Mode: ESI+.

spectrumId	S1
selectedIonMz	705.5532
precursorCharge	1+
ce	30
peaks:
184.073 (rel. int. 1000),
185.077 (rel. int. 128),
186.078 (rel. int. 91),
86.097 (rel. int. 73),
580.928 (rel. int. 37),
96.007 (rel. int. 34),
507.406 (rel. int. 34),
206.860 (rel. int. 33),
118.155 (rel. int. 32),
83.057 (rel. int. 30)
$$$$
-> A weak lead: SM 33:1;O3, C38H77N2O7P, [M+H]+. Confidence 0.57. tR 2.5 min.
Fragment ions: m/z 184.073 C5H15NO4P+ | m/z 86.097 C5H12N+

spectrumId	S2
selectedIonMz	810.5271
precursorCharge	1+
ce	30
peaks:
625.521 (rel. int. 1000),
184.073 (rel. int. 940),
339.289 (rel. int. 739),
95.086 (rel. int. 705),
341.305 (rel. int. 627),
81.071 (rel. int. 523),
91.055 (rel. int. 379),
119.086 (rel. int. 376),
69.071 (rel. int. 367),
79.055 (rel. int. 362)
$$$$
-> Tentative composition C42H78NNaO10P+. Class: Glycerophospholipids. This ion alone may not settle the call. Confidence 0.90. tR 2.6 min.
Fragment ions: m/z 339.289 C19H40NaO3+ | m/z 119.086 C9H11+ | m/z 95.086 C7H11+ | m/z 91.055 C7H7+ | m/z 81.071 C6H9+ | m/z 79.055 C6H7+ | m/z 69.071 C5H9+

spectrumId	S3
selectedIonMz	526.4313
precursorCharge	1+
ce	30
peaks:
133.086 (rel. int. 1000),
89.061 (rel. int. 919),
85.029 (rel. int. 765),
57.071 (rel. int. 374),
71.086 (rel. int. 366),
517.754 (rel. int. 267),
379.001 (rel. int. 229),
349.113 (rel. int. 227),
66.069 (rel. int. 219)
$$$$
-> Tentative composition C27H60NO8+. Confidence 0.53. tR 2.6 min.
Fragment ions: m/z 85.029 C4H5O2+ | m/z 71.086 C5H11+ | m/z 57.071 C4H9+
Chance of each structure for C27H56O8 [M+NH4]+: CCCCCCCCCCCCCOCCOCCOCCOCCOCCOCCOCCO 0.11 | other 0.89

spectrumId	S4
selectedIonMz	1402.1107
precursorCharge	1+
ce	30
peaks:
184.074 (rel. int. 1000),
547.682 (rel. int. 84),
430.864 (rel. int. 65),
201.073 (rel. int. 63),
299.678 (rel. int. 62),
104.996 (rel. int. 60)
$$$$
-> Likely the lipid SM 34:2;O2 (C39H77N2O6P, [2M+H]+). This ion alone may not settle the call. Confidence 0.90. tR 2.6 min.
Fragment ions: m/z 201.073 C4H13N2O7+ | m/z 184.074 C5H15NO4P+

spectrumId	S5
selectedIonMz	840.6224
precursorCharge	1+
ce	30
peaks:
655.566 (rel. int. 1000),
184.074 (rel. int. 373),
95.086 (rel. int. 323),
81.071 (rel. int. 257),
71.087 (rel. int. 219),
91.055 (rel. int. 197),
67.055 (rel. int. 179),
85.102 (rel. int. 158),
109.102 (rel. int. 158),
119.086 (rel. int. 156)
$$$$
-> No formula scored well. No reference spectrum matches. The spectrum may be mixed. tR 2.7 min.

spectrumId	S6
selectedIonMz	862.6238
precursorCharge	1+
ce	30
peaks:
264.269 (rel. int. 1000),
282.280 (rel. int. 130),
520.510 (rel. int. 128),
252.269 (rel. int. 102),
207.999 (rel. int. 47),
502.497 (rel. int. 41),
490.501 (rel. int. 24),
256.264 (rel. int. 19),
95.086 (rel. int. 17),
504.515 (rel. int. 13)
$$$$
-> Likely the lipid Hex2Cer 34:1;O2 (C46H87NO13, [M+H]+). tR 2.7 min.

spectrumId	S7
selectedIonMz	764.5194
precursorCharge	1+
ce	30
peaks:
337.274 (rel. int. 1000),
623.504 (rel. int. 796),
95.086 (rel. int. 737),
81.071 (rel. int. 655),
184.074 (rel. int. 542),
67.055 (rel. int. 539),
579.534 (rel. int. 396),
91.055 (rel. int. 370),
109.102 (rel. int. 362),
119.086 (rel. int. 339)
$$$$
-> The ion is C43H75NO8P+. Class: Glycerophospholipids. Confidence 1.00. tR 2.7 min.
Fragment ions: m/z 184.074 C5H15NO4P+ | m/z 119.086 C9H11+ | m/z 109.102 C8H13+ | m/z 95.086 C7H11+ | m/z 91.055 C7H7+ | m/z 81.071 C6H9+ | m/z 67.055 C5H7+

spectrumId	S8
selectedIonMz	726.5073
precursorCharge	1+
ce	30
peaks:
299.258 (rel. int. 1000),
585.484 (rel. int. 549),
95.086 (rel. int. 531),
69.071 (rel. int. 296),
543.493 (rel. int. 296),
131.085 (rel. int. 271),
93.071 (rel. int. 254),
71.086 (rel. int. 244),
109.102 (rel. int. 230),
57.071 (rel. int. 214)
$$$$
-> The ion is C40H73NO8P+. Class: Glycerophospholipids. Confidence 1.00. tR 2.7 min.
Fragment ions: m/z 543.493 C33H68O3P+ | m/z 109.102 C8H13+ | m/z 95.086 C7H11+ | m/z 93.071 C7H9+ | m/z 71.086 C5H11+ | m/z 69.071 C5H9+ | m/z 57.071 C4H9+

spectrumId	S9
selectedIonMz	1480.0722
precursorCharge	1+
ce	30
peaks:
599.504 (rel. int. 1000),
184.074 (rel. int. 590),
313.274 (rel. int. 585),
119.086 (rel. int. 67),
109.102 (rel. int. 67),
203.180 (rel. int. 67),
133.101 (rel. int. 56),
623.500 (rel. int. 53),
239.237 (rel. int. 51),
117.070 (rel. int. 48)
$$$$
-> No formula scored well. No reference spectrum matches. tR 2.8 min.

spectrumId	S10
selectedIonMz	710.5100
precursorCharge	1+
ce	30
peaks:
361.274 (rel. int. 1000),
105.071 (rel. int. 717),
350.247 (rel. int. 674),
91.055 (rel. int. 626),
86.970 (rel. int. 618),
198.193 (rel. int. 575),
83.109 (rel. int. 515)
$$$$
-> Tentative composition C40H73NO7P+. tR 2.8 min.

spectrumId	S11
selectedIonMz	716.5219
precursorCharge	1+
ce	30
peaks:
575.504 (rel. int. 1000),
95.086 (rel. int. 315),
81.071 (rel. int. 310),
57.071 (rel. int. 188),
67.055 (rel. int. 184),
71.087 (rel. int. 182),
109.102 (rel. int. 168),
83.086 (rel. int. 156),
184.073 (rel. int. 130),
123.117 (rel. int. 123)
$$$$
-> The ion is C39H75NO8P+. Class: Glycerophospholipids. Confidence 1.00. tR 2.8 min.
Fragment ions: m/z 184.073 C5H15NO4P+ | m/z 123.117 C9H15+ | m/z 109.102 C8H13+ | m/z 95.086 C7H11+ | m/z 83.086 C6H11+ | m/z 81.071 C6H9+ | m/z 71.087 C5H11+ | m/z 67.055 C5H7+ | m/z 57.071 C4H9+

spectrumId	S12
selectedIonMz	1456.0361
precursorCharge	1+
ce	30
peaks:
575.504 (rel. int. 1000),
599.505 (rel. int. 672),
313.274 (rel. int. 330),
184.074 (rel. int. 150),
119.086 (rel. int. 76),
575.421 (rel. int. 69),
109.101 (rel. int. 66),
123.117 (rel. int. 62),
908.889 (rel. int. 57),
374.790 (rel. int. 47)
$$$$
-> No formula scored well. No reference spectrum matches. tR 2.8 min.

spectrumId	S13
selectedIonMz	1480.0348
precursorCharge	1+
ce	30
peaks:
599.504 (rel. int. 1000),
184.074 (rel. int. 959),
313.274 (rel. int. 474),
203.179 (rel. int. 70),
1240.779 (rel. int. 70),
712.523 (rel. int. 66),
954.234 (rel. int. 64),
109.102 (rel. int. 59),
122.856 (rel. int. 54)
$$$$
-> The ion is C82H149N2O16P2+. Class: Glycerophospholipids. This ion alone may not settle the call. Confidence 0.95. tR 2.8 min.
Fragment ions: m/z 1240.779 C66H116NO16P2+ | m/z 313.274 C19H37O3+ | m/z 184.074 C5H15NO4P+ | m/z 109.102 C8H13+

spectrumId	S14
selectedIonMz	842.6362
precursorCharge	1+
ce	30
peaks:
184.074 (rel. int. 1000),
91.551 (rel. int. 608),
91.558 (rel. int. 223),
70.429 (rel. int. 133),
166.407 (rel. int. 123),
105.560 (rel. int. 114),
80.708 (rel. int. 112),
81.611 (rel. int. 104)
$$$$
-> Tentative composition C49H90NNaO6P+. This ion alone may not settle the call. Much of the strong signal is not assigned to this ion. tR 2.8 min.

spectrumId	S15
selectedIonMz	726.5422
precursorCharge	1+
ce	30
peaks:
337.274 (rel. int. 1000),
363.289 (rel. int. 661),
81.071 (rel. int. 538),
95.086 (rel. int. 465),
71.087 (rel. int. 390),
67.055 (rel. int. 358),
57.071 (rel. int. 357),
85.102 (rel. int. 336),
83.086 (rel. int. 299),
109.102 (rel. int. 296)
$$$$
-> The ion is C41H77NO7P+. Class: Glycerophospholipids. Confidence 1.00. tR 2.9 min.
Fragment ions: m/z 109.102 C8H13+ | m/z 95.086 C7H11+ | m/z 85.102 C6H13+ | m/z 83.086 C6H11+ | m/z 81.071 C6H9+ | m/z 71.087 C5H11+ | m/z 67.055 C5H7+ | m/z 57.071 C4H9+

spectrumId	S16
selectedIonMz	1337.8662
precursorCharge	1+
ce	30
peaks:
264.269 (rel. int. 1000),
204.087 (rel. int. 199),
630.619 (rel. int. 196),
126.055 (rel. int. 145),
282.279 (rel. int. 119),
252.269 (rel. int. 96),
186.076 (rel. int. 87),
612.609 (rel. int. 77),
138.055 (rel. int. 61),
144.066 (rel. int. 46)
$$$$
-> The ion is C68H125N2O23+. tR 2.9 min.

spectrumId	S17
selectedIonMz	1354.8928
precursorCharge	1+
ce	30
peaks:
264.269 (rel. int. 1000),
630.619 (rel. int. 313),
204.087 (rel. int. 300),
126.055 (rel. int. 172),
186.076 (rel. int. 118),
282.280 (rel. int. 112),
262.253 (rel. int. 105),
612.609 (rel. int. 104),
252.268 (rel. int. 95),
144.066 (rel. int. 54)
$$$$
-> The ion is C68H128N3O23+. tR 2.9 min.

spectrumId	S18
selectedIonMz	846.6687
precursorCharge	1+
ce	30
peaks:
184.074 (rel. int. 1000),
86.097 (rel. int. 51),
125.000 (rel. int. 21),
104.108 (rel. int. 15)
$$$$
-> Tentative composition C49H94NNaO6P+. This ion alone may not settle the call. Confidence 0.79. tR 3.0 min.
Fragment ions: m/z 86.097 C5H12N+

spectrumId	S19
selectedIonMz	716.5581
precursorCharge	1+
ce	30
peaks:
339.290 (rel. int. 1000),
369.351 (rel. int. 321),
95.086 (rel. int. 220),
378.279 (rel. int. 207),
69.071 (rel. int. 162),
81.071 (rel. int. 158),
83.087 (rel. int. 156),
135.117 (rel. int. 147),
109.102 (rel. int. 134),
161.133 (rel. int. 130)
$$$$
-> Tentative composition C40H79NO7P+. Class: Glycerophospholipids. Confidence 0.88. tR 3.0 min.
Fragment ions: m/z 378.279 C19H41NO4P+ | m/z 339.290 C21H39O3+ | m/z 161.133 C12H17+ | m/z 135.117 C10H15+ | m/z 109.102 C8H13+ | m/z 95.086 C7H11+ | m/z 83.087 C6H11+ | m/z 81.071 C6H9+ | m/z 69.071 C5H9+

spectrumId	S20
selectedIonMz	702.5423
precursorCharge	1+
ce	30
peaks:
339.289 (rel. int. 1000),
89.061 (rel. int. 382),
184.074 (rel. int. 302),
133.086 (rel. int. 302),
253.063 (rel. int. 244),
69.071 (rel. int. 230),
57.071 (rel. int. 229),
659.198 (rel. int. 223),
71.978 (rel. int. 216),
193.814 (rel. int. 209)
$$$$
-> Tentative composition C39H77NO7P+. tR 3.0 min.

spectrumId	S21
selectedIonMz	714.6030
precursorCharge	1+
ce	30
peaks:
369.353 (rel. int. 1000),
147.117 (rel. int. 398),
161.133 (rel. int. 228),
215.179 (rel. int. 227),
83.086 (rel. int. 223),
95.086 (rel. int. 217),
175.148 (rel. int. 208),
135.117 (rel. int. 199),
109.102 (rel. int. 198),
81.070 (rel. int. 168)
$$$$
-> Tentative composition C45H80NO5+. Confidence 0.74. tR 3.0 min.
Fragment ions: m/z 369.353 C27H45+ | m/z 175.148 C13H19+ | m/z 161.133 C12H17+ | m/z 147.117 C11H15+ | m/z 135.117 C10H15+ | m/z 109.102 C8H13+ | m/z 95.086 C7H11+ | m/z 83.086 C6H11+ | m/z 81.070 C6H9+

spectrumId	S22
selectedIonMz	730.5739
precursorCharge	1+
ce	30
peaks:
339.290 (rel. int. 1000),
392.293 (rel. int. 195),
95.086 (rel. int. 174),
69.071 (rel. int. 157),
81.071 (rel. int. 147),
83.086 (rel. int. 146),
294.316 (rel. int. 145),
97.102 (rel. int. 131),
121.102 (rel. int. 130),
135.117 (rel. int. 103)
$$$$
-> The ion is C41H81NO7P+. tR 3.0 min.

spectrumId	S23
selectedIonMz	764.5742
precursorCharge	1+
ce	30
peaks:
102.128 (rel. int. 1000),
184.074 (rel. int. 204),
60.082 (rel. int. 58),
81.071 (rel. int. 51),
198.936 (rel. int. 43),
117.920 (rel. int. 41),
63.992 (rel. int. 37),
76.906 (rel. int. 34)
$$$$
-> No formula scored well. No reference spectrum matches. tR 3.0 min.

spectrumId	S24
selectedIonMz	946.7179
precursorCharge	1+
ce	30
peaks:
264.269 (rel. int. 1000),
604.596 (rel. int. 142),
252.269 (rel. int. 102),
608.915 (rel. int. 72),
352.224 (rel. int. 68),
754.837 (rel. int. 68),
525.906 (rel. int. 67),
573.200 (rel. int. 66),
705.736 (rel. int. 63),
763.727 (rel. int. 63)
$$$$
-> The ion is C52H100NO13+. This scan alone may not settle the call. tR 3.0 min.

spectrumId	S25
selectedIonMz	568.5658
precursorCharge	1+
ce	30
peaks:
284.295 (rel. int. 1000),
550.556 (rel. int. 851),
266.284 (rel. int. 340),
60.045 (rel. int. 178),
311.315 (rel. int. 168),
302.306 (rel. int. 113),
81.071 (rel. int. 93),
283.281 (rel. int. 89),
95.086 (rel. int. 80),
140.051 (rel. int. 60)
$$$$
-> Tentative composition C36H74NO3+. The call may need more than this one scan. tR 3.1 min.

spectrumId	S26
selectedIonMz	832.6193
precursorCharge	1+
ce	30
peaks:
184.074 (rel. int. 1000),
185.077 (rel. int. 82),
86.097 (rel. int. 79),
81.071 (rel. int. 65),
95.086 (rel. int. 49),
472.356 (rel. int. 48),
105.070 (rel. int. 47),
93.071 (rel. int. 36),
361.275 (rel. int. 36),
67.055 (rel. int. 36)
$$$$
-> Tentative composition C49H87NO7P+. Confidence 0.68. tR 3.1 min.
Fragment ions: m/z 184.074 C5H15NO4P+ | m/z 105.070 C8H9+ | m/z 95.086 C7H11+ | m/z 86.097 C5H12N+ | m/z 81.071 C6H9+

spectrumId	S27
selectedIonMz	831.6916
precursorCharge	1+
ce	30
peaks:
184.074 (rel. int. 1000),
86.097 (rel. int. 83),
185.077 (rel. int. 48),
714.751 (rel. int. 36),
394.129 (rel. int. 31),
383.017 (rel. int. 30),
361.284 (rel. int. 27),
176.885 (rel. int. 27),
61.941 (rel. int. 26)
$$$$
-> Ion C47H96N2O7P+, likely [M+H]+ of C47H95N2O7P; structure open. This scan alone may not settle the call. Confidence 0.71. tR 3.1 min.
Fragment ions: m/z 184.074 C5H15NO4P+ | m/z 86.097 C5H12N+

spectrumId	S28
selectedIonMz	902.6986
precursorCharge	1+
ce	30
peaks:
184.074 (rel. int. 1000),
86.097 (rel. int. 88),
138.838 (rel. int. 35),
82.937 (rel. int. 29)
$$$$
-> Likely the lipid PC O-46:7 (C54H96NO7P, [M+H]+). Confidence 0.81. tR 3.2 min.
Fragment ions: m/z 184.074 C5H15NO4P+ | m/z 86.097 C5H12N+

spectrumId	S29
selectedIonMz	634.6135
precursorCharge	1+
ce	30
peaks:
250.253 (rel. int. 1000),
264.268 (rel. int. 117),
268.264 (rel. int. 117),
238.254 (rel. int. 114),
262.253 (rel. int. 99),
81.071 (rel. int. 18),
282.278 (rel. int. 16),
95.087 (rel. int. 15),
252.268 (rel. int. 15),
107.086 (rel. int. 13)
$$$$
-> The ion is C41H80NO3+. tR 3.2 min.

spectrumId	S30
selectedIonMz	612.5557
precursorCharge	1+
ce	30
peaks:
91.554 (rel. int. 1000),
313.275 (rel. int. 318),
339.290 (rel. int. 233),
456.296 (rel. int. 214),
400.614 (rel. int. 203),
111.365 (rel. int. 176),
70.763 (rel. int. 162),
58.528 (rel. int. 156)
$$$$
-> The ion is C37H74NO5+. Much of the strong signal is not assigned to this ion. tR 3.2 min.

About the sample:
Source: Homo sapiens
Acquired on: Thermo Q Exactive Orbitrap
Clinical group: healthy control
Extract: methanol
Material: whole blood
Method: reversed-phase C18, positive mode
Run details: chromatography: Reversed phase; Phenomenex Kinetex C18 (30 x 2.1mm,1.7um); sample source: Whole blood
Data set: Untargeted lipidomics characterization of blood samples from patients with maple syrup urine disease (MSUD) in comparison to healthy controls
